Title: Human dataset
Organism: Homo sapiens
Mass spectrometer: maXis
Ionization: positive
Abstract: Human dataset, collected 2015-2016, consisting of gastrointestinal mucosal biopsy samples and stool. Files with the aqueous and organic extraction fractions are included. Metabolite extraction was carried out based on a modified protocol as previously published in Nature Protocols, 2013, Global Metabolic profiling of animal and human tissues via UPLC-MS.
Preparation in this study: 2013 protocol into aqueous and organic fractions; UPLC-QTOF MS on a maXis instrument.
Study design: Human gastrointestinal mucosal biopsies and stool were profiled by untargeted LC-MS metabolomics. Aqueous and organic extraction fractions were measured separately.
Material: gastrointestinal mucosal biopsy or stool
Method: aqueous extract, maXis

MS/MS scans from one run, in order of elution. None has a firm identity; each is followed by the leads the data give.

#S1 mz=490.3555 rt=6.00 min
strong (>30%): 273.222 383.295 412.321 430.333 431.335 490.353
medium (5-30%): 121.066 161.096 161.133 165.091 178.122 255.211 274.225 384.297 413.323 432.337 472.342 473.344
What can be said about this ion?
Low-mass fragments fit 161.133 C12H17+. Formula: undetermined. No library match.

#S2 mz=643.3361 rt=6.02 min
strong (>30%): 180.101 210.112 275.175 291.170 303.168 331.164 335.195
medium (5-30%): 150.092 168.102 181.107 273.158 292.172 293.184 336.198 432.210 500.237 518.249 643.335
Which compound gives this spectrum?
Low-mass fragments fit 150.092 C9H12NO+. Formula: undetermined. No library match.

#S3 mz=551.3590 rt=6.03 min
strong (>30%): 301.191 [C18H25N2O2+] 426.275 [C25H36N3O3+] 551.358 [C32H47N4O4+ precursor]
medium (5-30%): 299.175 [C18H23N2O2+] 300.182 [C18H24N2O2+•] 302.194 427.278 549.344
weak (<5%): 126.092 136.112 166.086 180.102 424.258 425.264 428.279
Which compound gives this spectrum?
Tentative composition C32H47N4O4+. (p = 0.50)

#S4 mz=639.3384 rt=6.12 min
strong (>30%): 180.103 [C10H14NO2+] 347.160 [C18H23N2O5+]
medium (5-30%): 168.066 [C8H10NO3+] 181.105 348.162 470.264 [C26H36N3O5+]
weak (<5%): 305.185 345.181
Best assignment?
C34H47N4O8+; most likely C34H46N4O8 as [M+H]+. No structure assigned. Class: Tetrapyrroles and derivatives. (p = 0.77)

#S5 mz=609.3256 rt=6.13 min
strong (>30%): 180.102 [C10H14NO2+]
medium (5-30%): 166.086 [C9H12NO2+] 301.154 [C17H21N2O3+] 305.184 [C17H25N2O3+]
weak (<5%): 136.112 148.075 168.102 181.105 259.180 291.170 303.168 347.158 486.258
What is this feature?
Tentative composition C33H45N4O7+. Class: Tetrapyrroles and derivatives. (p = 0.69).
Possible structures for C33H44N4O7 [M+H]+ (probability): C=CC1=C(C)C(Cc2[nH]c(Cc3[nH]c(CC4NC(=O)C(C)C4CCO)c(C)c3CCC(=O)O)c(CCC(=O)O)c2C)NC1=O: 0.19; CCC1=C(C)C(O)(Cc2[nH]c(Cc3[nH]c(CC4NC(=O)C(C)=C4CC)c(C)c3CCC(=O)O)c(CCC(=O)O)c2C)NC1=O: 0.04; not listed: 0.77

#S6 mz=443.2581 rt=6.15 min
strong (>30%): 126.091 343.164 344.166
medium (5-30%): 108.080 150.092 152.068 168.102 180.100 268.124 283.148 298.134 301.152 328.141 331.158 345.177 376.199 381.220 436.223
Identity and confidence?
Low-mass fragments fit 150.092 C9H12NO+, 126.091 C7H12NO+, 108.080 C7H10N+. Formula: undetermined. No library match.

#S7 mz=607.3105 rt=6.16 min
strong (>30%): 166.086 [C9H12NO2+] 180.102 [C10H14NO2+] 301.154 [C17H21N2O3+]
medium (5-30%): 124.076 [C7H10NO+] 136.112 [C9H14N+] 148.076 [C9H10NO+] 167.089 168.100 [C7H12N4O+•] 259.178 273.159 [C16H21N2O2+] 287.138 [C16H19N2O3+] 291.169 [C16H23N2O3+] 303.169 [C17H23N2O3+] 305.145 [C11H21N4O6+] 347.160 [C18H23N2O5+] 464.217 [C26H30N3O5+] 465.230 484.242 [C26H34N3O6+]
What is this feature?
Tentative composition C33H43N4O7+. Class: Tetrapyrroles and derivatives. This scan alone may not settle the call. (p = 0.87)

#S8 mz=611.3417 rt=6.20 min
strong (>30%): 168.102 [C9H14NO2+] 180.102 [C10H14NO2+] 293.185 [C16H25N2O3+]
medium (5-30%): 148.076 [C9H10NO+] 150.091 [C9H12NO+] 166.086 [C9H12NO2+] 169.104 181.104 275.174 [C16H23N2O2+] 294.188 305.185 [C17H25N2O3+]
weak (<5%): 108.081 [C7H10N+] 126.091 167.090 233.165 273.159 276.179 303.167
What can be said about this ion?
C33H47N4O7+; most likely C33H46N4O7 as [M+H]+. No structure assigned. Class: Tetrapyrroles and derivatives. (p = 0.82)
